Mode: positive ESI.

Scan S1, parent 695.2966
+++ (over 20%): 138.0917 [C8H12NO+] 164.0706 [C9H10NO2+] 166.0863 [C9H12NO2+] 182.0818 [C9H12NO3+] 204.0659 [C11H10NO3+] 303.1338 [C16H19N2O4+] 325.1180 [C18H17N2O4+] 506.1940 538.2192 [C28H32N3O8+ loss of C7H11NO3]
++ (5 to 20%): 122.0601 [C7H8NO+] 140.0708 [C7H10NO2+] 158.0815 [C7H12NO3+] 172.0394 [C10H6NO2+] 190.0506 [C10H8NO3+] 285.1245 [C16H17N2O3+] 329.0658 [C17H13O7+] 341.1122 [C18H17N2O5+] 357.1447 [C19H21N2O5+]
Annotation: Likely formula C35H42N4O11 ([M+H]+, ion C35H43N4O11+). RT 2.7 min.

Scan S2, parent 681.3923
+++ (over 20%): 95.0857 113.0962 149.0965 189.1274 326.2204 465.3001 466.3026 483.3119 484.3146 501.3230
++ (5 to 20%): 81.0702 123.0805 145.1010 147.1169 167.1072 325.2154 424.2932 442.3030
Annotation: Small ions: 167.1072 C10H15O2+, 149.0965 C10H13O+, 147.1169 C11H15+, 145.1010 C11H13+, 123.0805 C8H11O+, 113.0962 C7H13O+, 95.0857 C7H11+, 81.0702 C6H9+. RT 3.2 min.

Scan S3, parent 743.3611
+++ (over 20%): 351.1418 [C16H24NaO7+] 683.3409 [C36H52NaO11+ loss of C2H4O2] 743.3618 [C38H56NaO13+ (precursor)]
Annotation: [M+Na]+ of C38H56O13; probably Cucurbitacin B 2-O-beta-D-glucoside, CC(=O)OC(C)(C)C=CC(=O)C(C)(O)C1C(O)CC2(C)C3CC=C4C(CC(OC5OC(CO)C(O)C(O)C5O)C(=O)C4(C)C)C3(C)C(=O)CC12C or a near isomer. RT 3.7 min.
Possible structures for C38H56O13 [M+Na]+ (probability): Cucurbitacin B 2-O-beta-D-glucoside, CC(=O)OC(C)(C)C=CC(=O)C(C)(O)C1C(O)CC2(C)C3CC=C4C(CC(OC5OC(CO)C(O)C(O)C5O)C(=O)C4(C)C)C3(C)C(=O)CC12C: 49% | CC(=O)OC(C)(C)C=CC(=O)C(C)(O)C1C(OC2OC(CO)C(O)C(O)C2O)CC2(C)C3CC=C4C(CC(O)C(=O)C4(C)C)C3(C)C(=O)CC12C: 5% | CC(=O)OC(C)(C)C=CC(=O)C(C)(O)C1C(O)CC2(C)C3CC=C4C(CC5OC6OC(CO)C(O)C(O)C6OC5(O)C4(C)C)C3(C)C(=O)CC12C: 5% | none of these: 41%

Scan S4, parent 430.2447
+++ (over 20%): 137.0959 [C9H13O+] 223.1334 [C13H19O3+]
++ (5 to 20%): 121.0647 [C8H9O+]
+ (up to 5%): 86.0965
Annotation: Tentative composition C21H36NO8+. RT 2.3 min.

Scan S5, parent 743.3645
+++ (over 20%): 313.0712 [C17H13O6+] 683.3405 [C36H52NaO11+ loss of C2H4O2] 743.3597 [C38H56NaO13+ (precursor)]
++ (5 to 20%): 121.1013 [C9H13+] 283.0607 [C16H11O5+] 337.0714 [C19H13O6+] 367.0843 [C11H20NaO12+]
+ (up to 5%): 93.0700 433.1151 [C21H21O10+]
Annotation: [M+Na]+ of C38H56O13; a weak lead is Cucurbitacin B 2-O-beta-D-glucoside, CC(=O)OC(C)(C)C=CC(=O)C(C)(O)C1C(O)CC2(C)C3CC=C4C(CC(OC5OC(CO)C(O)C(O)C5O)C(=O)C4(C)C)C3(C)C(=O)CC12C or something close to it. This scan alone may not settle the call. RT 3.6 min.
Possible structures for C38H56O13 [M+Na]+ (probability): Cucurbitacin B 2-O-beta-D-glucoside, CC(=O)OC(C)(C)C=CC(=O)C(C)(O)C1C(O)CC2(C)C3CC=C4C(CC(OC5OC(CO)C(O)C(O)C5O)C(=O)C4(C)C)C3(C)C(=O)CC12C: 35% | CC(=O)OC(C)(C)C=CC(=O)C(C)(O)C1C(OC2OC(CO)C(O)C(O)C2O)CC2(C)C3CC=C4C(CC(O)C(=O)C4(C)C)C3(C)C(=O)CC12C: 4% | CC(=O)OC(C)(C)C=CC(=O)C(C)(O)C1C(O)CC2(C)C3CC=C4C(CC5OC6OC(CO)C(O)C(O)C6OC5(O)C4(C)C)C3(C)C(=O)CC12C: 3% | none of these: 58%

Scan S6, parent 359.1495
+++ (over 20%): 137.0598 [C8H9O2+] 161.0595 [C10H9O2+ loss of C10H14O4] 175.0755 [C11H11O2+ loss of C9H12O4]
++ (5 to 20%): 91.0544 [C7H7+] 105.0701 [C8H9+] 119.0491 [C8H7O+] 131.0491 [C9H7O+] 147.0443 [C9H7O2+] 149.0600 [C9H9O2+] 151.0756 [C9H11O2+] 162.0679 [C10H10O2+•] 187.0753 [C12H11O2+ loss of C8H12O4] 193.0865 [C11H13O3+ loss of C9H10O3] 205.0861 [C12H13O3+ loss of C8H10O3]
+ (up to 5%): 93.0697 [C7H9+] 121.0650 [C8H9O+] 145.0650 [C10H9O+] 251.1050
Annotation: [M+H-H2O]+ of C20H24O7; best candidate, uncertain: COc1cc(C(O)C(CO)Oc2ccc(C=CCO)cc2OC)ccc1O. RT 2.5 min.
Possible structures for C20H24O7 [M+H-H2O]+ (probability): COc1cc(C(O)C(CO)Oc2ccc(C=CCO)cc2OC)ccc1O: 58% | none of these: 42%

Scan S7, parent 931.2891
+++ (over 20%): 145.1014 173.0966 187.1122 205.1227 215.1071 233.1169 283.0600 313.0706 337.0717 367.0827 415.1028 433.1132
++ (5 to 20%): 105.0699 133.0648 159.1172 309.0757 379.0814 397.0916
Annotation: Small ions: 159.1172 C12H15+, 145.1014 C11H13+, 105.0699 C8H9+. RT 3.2 min.

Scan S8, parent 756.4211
+++ (over 20%): 111.0805 [C7H11O+] 369.2069 [C23H29O4+] 481.2928 499.3052 [C30H43O6+]
++ (5 to 20%): 84.0811 135.0806 [C9H11O+] 139.0753 [C8H11O2+] 165.0915 [C10H13O2+] 232.0973 [C13H14NO3+] 387.2157 [C23H31O5+] 463.2829 541.3143
+ (up to 5%): 123.0807 [C8H11O+] 137.0959 [C9H13O+] 138.8447 240.0654 [C14H10NO3+] 308.1396 753.7127
Annotation: Likely formula C38H58O14 ([M+NH4]+, ion C38H62NO14+). RT 3.3 min.

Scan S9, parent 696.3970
+++ (over 20%): 95.0492 [C6H7O+] 111.0805 [C7H11O+] 113.0596 [C6H9O2+] 123.0806 [C8H11O+] 135.0805 [C9H11O+] 139.0755 [C8H11O2+] 149.0962 [C10H13O+] 159.1172 [C12H15+] 161.0963 [C11H13O+] 165.0912 [C10H13O2+] 175.1119 [C12H15O+] 189.1274 [C13H17O+] 241.1589 [C17H21O+] 463.2845 481.2952 499.3056 [C30H43O6+ loss of C6H15NO6] 595.3276 [C35H47O8+ loss of CH11NO4] 625.3386 [C36H49O9+ loss of H9NO3]
Annotation: Likely formula C36H54O12 ([M+NH4]+, ion C36H58NO12+). Class: Steroids and steroid derivatives. RT 2.9 min.
Possible structures for C36H54O12 [M+NH4]+ (probability): arvenin III, CC(C)(O)C=CC(=O)C(C)(O)C1C(O)CC2(C)C3CC=C4C(CC(OC5OC(CO)C(O)C(O)C5O)C(=O)C4(C)C)C3(C)C(=O)CC12C: 12% | none of these: 88%

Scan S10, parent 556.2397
+++ (over 20%): 119.0493 [C8H7O+] 137.0598 [C8H9O2+] 151.0756 [C9H11O2+] 161.0600 [C10H9O2+] 175.0756 [C11H11O2+] 179.0705 [C10H11O3+] 205.0862 [C12H13O3+]
++ (5 to 20%): 91.0544 [C7H7+] 131.0493 [C9H7O+] 133.0649 [C9H9O+] 147.0442 [C9H7O2+] 149.0599 [C9H9O2+] 162.0678 [C10H10O2+•] 163.0756 [C10H11O2+] 187.0755 [C12H11O2+] 193.0862 [C11H13O3+] 309.1119 311.1277
Annotation: [M+NH4]+ of C26H34O12; a weak lead is COc1cc(C(OC2OC(CO)C(O)C(O)C2O)C(CO)Oc2ccc(C=CCO)cc2OC)ccc1O or something close to it. RT 2.2 min.
Possible structures for C26H34O12 [M+NH4]+ (probability): Citrusin A, COc1cc(C=CCO)ccc1OC(CO)C(O)c1ccc(OC2OC(CO)C(O)C(O)C2O)c(OC)c1: 30% | COc1ccc(C(OC2OC(CO)C(O)C(O)C2O)C(CO)Oc2ccc(C=CCO)cc2OC)cc1O: 13% | COc1cc(C(OC2OC(CO)C(O)C(O)C2O)C(CO)Oc2ccc(C=CCO)cc2OC)ccc1O: 11% | COc1cc(C(O)C(CO)Oc2ccc(C=CCOC3OC(CO)C(O)C(O)C3O)cc2OC)ccc1O: 7% | COc1cc(C(O)C(COC2OC(CO)C(O)C(O)C2O)Oc2ccc(C=CCO)cc2OC)ccc1O: 7% | none of these: 32%

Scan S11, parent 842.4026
+++ (over 20%): 111.0806 [C7H11O+] 123.0805 [C8H11O+] 139.0755 [C8H11O2+] 165.0914 [C10H13O2+] 369.2059 [C23H29O4+] 481.2944 [C30H41O5+] 499.3050 [C30H43O6+] 661.3580
++ (5 to 20%): 97.0651 [C6H9O+] 137.0963 [C9H13O+] 145.1017 [C11H13+] 183.1168 [C14H15+] 187.1120 [C13H15O+] 189.1275 [C13H17O+] 323.2014 [C22H27O2+] 341.2104 [C22H29O3+] 387.2166 [C23H31O5+] 463.2854 [C30H39O4+]
Annotation: Tentative composition C41H64NO15S+. RT 3.0 min.

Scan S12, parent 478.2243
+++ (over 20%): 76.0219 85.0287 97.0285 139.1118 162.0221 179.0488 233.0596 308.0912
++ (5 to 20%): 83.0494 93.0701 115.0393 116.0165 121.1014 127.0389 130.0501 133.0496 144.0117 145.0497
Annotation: Ranked ion formulas (unconfirmed): C23H37NNaO6S+, score 0.08. Small ions: 145.0497 C6H9O4+, 139.1118 C9H15O+, 133.0496 C5H9O4+, 130.0501 C5H8NO3+, 127.0389 C6H7O3+, 121.1014 C9H13+, 115.0393 C5H7O3+, 97.0285 C5H5O2+, 93.0701 C7H9+, 85.0287 C4H5O2+, 83.0494 C5H7O+. RT 3.0 min.

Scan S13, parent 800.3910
+++ (over 20%): 111.0805 [C7H11O+] 481.2970 499.3059 [C30H43O6+]
++ (5 to 20%): 122.0273 [C3H8NO2S+] 123.0806 [C8H11O+] 135.0806 [C9H11O+] 137.0955 [C9H13O+] 139.0754 [C8H11O2+] 165.0914 [C10H13O2+] 171.1176 [C13H15+] 175.1126 [C12H15O+] 315.1963 [C20H27O3+] 327.1958 [C21H27O3+] 341.2108 [C22H29O3+] 369.2079 387.2175 [C23H31O5+]
+ (up to 5%): 189.1278 [C13H17O+] 351.1992 [C20H31O3S+]
Annotation: Tentative composition C39H62NO14S+. RT 2.8 min.

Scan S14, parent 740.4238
+++ (over 20%): 95.0859 [C7H11+] 113.0963 [C7H13O+] 123.0808 [C8H11O+] 465.3001 483.3096 [C30H43O5+] 627.3574
++ (5 to 20%): 97.0650 [C6H9O+] 121.1017 [C9H13+] 135.0806 [C9H11O+] 149.0957 [C10H13O+] 159.1174 [C12H15+] 163.1118 [C11H15O+] 167.1074 [C10H15O2+] 175.1121 [C12H15O+] 189.1281 [C13H17O+] 447.2885 501.3248 645.3661 [C36H53O10+ loss of C2H9NO3]
Annotation: [M+NH4]+ of C38H58O13; probably Arvenin II, CC(=O)OC(C)(C)CCC(=O)C(C)(O)C1C(O)CC2(C)C3CC=C4C(CC(OC5OC(CO)C(O)C(O)C5O)C(=O)C4(C)C)C3(C)C(=O)CC12C or a near isomer. RT 3.5 min.
Possible structures for C38H58O13 [M+NH4]+ (probability): Arvenin II, CC(=O)OC(C)(C)CCC(=O)C(C)(O)C1C(O)CC2(C)C3CC=C4C(CC(OC5OC(CO)C(O)C(O)C5O)C(=O)C4(C)C)C3(C)C(=O)CC12C: 13% | none of these: 87%

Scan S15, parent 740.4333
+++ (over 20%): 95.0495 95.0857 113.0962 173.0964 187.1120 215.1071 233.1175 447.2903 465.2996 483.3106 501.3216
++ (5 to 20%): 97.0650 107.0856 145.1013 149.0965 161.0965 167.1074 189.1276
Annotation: Ranked ion formulas (unconfirmed): C40H63NNaO10+, score 0.09. Small ions: 167.1074 C10H15O2+, 149.0965 C10H13O+, 145.1013 C11H13+, 113.0962 C7H13O+, 107.0856 C8H11+, 97.0650 C6H9O+, 95.0857 C7H11+, 95.0495 C6H7O+. RT 3.6 min.

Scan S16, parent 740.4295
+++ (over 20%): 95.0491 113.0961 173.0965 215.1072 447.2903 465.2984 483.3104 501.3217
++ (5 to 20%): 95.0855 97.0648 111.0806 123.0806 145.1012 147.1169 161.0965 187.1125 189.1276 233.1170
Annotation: Ranked ion formulas (unconfirmed): C42H63NO8P+, score 0.11. Small ions: 147.1169 C11H15+, 145.1012 C11H13+, 123.0806 C8H11O+, 113.0961 C7H13O+, 111.0806 C7H11O+, 97.0648 C6H9O+, 95.0855 C7H11+, 95.0491 C6H7O+. RT 3.7 min.

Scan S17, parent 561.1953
+++ (over 20%): 203.0526 [C6H12NaO6+] 561.1935 [C26H34NaO12+ (precursor)]
++ (5 to 20%): 202.0596 [C10H11NaO3+•]
+ (up to 5%): 112.9037 119.9547 185.0435 194.0293 310.2355 351.1203 [C19H20NaO5+]
Annotation: [M+Na]+ of C26H34O12; a weak lead is COc1cc(C(OC2OC(CO)C(O)C(O)C2O)C(CO)Oc2ccc(C=CCO)cc2OC)ccc1O or something close to it. RT 2.3 min.
Possible structures for C26H34O12 [M+Na]+ (probability): COc1cc(C(OC2OC(CO)C(O)C(O)C2O)C(CO)Oc2ccc(C=CCO)cc2OC)ccc1O: 23% | COc1ccc(C(OC2OC(CO)C(O)C(O)C2O)C(CO)Oc2ccc(C=CCO)cc2OC)cc1O: 10% | Citrusin A, COc1cc(C=CCO)ccc1OC(CO)C(O)c1ccc(OC2OC(CO)C(O)C(O)C2O)c(OC)c1: 6% | COc1cc(C(O)C(COC2OC(CO)C(O)C(O)C2O)Oc2ccc(C=CCO)cc2OC)ccc1O: 5% | none of these: 56%

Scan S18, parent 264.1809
+++ (over 20%): 109.1014 [C8H13+ loss of C4H13NO5] 155.1068 [C9H15O2+ loss of C3H11NO3] 173.1175 [C9H17O3+ loss of C3H9NO2] 229.1439 [C12H21O4+ loss of H2O + NH3]
++ (5 to 20%): 119.0859 [C9H11+ loss of C3H15NO5] 137.0964 [C9H13O+ loss of C3H13NO4]
+ (up to 5%): 81.0700 83.0858 95.0857
Annotation: Tentatively the lipid MG 9:1;O (C12H22O5, [M+NH4]+). RT 2.7 min.

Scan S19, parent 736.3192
+++ (over 20%): 137.0598 [C8H9O2+] 273.1128 397.1649
++ (5 to 20%): 213.0912 [C14H13O2+] 243.1019 [C15H15O3+] 367.1538 [C22H23O5+] 379.1544
+ (up to 5%): 161.0598 219.1032 354.1450 [C19H20N3O4+]
Annotation: Tentative composition C37H46N5O11+. This ion alone may not settle the call. RT 2.7 min.

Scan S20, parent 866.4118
+++ (over 20%): 111.0807 [C7H11O+] 145.0609 [C5H9N2O3+] 165.0913 [C10H13O2+] 369.2077 [C23H29O4+] 387.2172 481.2954 499.3069
++ (5 to 20%): 97.0649 [C6H9O+] 123.0807 [C8H11O+] 137.0964 [C9H13O+] 139.0758 [C8H11O2+] 162.0221 [C5H8NO3S+] 177.0332 183.1175 [C14H15+] 187.1122 [C13H15O+] 315.1945 [C18H25N3O2+•] 323.2021 [C22H27O2+] 788.3748
Annotation: Tentative composition C42H64N3O14S+. RT 3.4 min.
Possible structures for C42H63N3O14S [M+H]+ (probability): CC(=O)OC(C)(C)C(CC(=O)C(C)(O)C1C(O)CC2(C)C3CC=C4C(CC(O)C(=O)C4(C)C)C3(C)C(=O)CC12C)SCC(NC(=O)CCC(N)C(=O)O)C(=O)NCC(=O)O (in silico): 15% | none of these: 85%

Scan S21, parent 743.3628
+++ (over 20%): 93.0700 [C7H9+] 283.0602 [C16H11O5+] 313.0707 [C17H13O6+] 337.0714 [C19H13O6+] 683.3411 [C36H52NaO11+ loss of C2H4O2]
++ (5 to 20%): 121.1013 [C9H13+] 149.0962 [C10H13O+] 271.0600 [C15H11O5+] 295.0608 [C17H11O5+] 309.0749 [C18H13O5+] 323.0909 [C19H15O5+] 361.0714 [C21H13O6+] 367.0805 379.0819 [C21H15O7+] 397.0919 [C21H17O8+] 415.1032 [C21H19O9+] 433.1144 [C21H21O10+] 743.3608 [C38H56NaO13+ (precursor)]
Annotation: Likely formula C38H56O13 ([M+Na]+, ion C38H56NaO13+). This scan alone may not settle the call. RT 3.5 min.
Possible structures for C38H56O13 [M+Na]+ (probability): Cucurbitacin B 2-O-beta-D-glucoside, CC(=O)OC(C)(C)C=CC(=O)C(C)(O)C1C(O)CC2(C)C3CC=C4C(CC(OC5OC(CO)C(O)C(O)C5O)C(=O)C4(C)C)C3(C)C(=O)CC12C: 30% | CC(=O)OC(C)(C)CCC(=O)C(C)(O)C1C(OC2OC(CO)C(O)C(O)C2O)CC2(C)C3CC=C4C(C=C(O)C(=O)C4(C)C)C3(C)C(=O)CC12C: 4% | none of these: 66%

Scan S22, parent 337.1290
+++ (over 20%): 105.0699 [C8H9+] 145.1015 [C11H13+ loss of C6H8O7] 159.1169 [C12H15+ loss of C5H6O7] 173.0962 [C12H13O+ loss of C5H8O6] 187.1121 [C13H15O+ loss of C4H6O6] 205.1232 [C13H17O2+ loss of C4H4O5] 215.1074 [C14H15O2+ loss of C3H6O5] 233.1170 [C14H17O3+ loss of C3H4O4]
++ (5 to 20%): 121.0647 [C8H9O+] 131.0861 [C10H11+] 133.0650 [C9H9O+] 133.1015 [C10H13+] 169.1009 [C13H13+ loss of C4H8O7] 197.0953 273.1010
+ (up to 5%): 119.0858 [C9H11+] 159.0804 [C11H11O+ loss of C6H10O6] 191.1083
Annotation: Likely formula C17H20O7 ([M+H]+, ion C17H21O7+). RT 3.6 min.

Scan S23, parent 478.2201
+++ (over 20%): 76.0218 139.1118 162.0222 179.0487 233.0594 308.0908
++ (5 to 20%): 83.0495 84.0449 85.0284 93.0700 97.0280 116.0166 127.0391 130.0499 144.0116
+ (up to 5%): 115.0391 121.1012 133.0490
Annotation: Ranked ion formulas (unconfirmed): C24H36N3O3S2+, score 0.14. Small ions: 139.1118 C9H15O+, 130.0499 C5H8NO3+, 127.0391 C6H7O3+, 93.0700 C7H9+, 85.0284 C4H5O2+, 84.0449 C4H6NO+, 83.0495 C5H7O+. RT 3.0 min.

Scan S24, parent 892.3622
+++ (over 20%): 121.0648 [C8H9O+] 133.0650 [C9H9O+] 137.0598 [C8H9O2+] 145.1015 [C11H13+] 173.0963 [C12H13O+] 187.0756 [C12H11O2+] 187.1121 [C13H15O+] 205.1229 [C13H17O2+] 215.1071 [C14H15O2+] 217.0862 [C13H13O3+] 233.1175 [C14H17O3+] 311.1278 [C19H19O4+] 323.1283 [C20H19O4+] 341.1393 [C20H21O5+]
++ (5 to 20%): 105.0702 [C8H9+] 159.1171 [C12H15+] 197.0963 [C14H13O+] 355.1392 [C17H23O8+]
Annotation: Tentative composition C43H58NO19+. This scan alone may not settle the call. RT 3.3 min.

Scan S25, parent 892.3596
+++ (over 20%): 121.0650 [C8H9O+] 133.0652 [C9H9O+] 137.0601 [C8H9O2+] 140.0684 145.1013 [C11H13+] 173.0964 [C12H13O+] 175.0753 [C11H11O2+] 187.0762 [C12H11O2+] 187.1118 [C13H15O+] 205.1223 [C13H17O2+] 215.1070 [C14H15O2+] 233.1173 [C14H17O3+] 311.1285 [C19H19O4+] 323.1280 [C20H19O4+] 341.1392 [C20H21O5+]
++ (5 to 20%): 105.0701 [C8H9+] 291.1024 [C19H15O3+] 499.1804 [C23H31O12+]
Annotation: Tentative composition C43H58NO19+. This scan alone may not settle the call. RT 3.3 min.

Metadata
Sample origin: Cucumis melo
Acquired on: Q Exactive
Study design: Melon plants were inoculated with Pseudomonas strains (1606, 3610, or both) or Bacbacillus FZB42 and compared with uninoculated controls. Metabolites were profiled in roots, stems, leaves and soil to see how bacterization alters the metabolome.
This injection: material: stem 5; treatment: Bacillus FZB42
Dataset: bacterized plants
Tags: Bacterized plants
